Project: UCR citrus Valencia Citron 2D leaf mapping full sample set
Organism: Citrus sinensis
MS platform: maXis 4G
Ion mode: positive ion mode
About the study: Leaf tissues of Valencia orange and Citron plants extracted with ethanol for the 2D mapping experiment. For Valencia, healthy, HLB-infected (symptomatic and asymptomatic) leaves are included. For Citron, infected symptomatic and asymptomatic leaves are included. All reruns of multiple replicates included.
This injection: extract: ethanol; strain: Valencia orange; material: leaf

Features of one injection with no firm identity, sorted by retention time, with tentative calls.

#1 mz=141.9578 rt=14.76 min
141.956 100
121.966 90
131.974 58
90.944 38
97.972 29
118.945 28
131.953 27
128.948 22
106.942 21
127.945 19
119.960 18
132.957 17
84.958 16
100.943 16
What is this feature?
Reads as inorganic or metal-containing ion. A better scan would help confirm this.

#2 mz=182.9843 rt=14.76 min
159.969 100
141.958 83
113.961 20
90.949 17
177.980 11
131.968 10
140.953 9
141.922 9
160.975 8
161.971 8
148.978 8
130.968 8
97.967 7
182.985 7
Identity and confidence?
Reads as inorganic or metal-containing ion.

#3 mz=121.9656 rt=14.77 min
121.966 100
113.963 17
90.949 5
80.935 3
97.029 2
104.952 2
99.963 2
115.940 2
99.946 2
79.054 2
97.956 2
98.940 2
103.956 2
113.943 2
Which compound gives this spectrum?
Reads as inorganic or metal-containing ion. A better scan would help confirm this.

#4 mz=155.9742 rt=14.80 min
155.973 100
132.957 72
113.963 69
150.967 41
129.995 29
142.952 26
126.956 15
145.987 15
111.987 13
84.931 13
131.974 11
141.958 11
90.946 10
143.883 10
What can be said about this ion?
Reads as inorganic or metal-containing ion.

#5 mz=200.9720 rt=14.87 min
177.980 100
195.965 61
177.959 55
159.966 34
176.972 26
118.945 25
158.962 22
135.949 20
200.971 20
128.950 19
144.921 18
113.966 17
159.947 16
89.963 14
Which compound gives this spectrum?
Reads as inorganic or metal-containing ion.

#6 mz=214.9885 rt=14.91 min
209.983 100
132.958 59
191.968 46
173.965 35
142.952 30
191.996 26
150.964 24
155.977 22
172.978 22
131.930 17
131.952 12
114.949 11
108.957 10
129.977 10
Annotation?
Reads as inorganic or metal-containing ion.

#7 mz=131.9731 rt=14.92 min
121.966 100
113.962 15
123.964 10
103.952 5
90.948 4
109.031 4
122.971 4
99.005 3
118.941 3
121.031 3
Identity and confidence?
Reads as inorganic or metal-containing ion.

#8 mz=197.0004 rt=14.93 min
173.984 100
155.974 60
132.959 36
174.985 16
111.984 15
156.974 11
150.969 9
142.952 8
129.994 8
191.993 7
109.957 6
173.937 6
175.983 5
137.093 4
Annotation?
Reads as inorganic or metal-containing ion.

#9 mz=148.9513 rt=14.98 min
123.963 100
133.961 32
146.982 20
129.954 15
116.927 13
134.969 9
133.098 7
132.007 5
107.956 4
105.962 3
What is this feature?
Reads as inorganic or metal-containing ion.
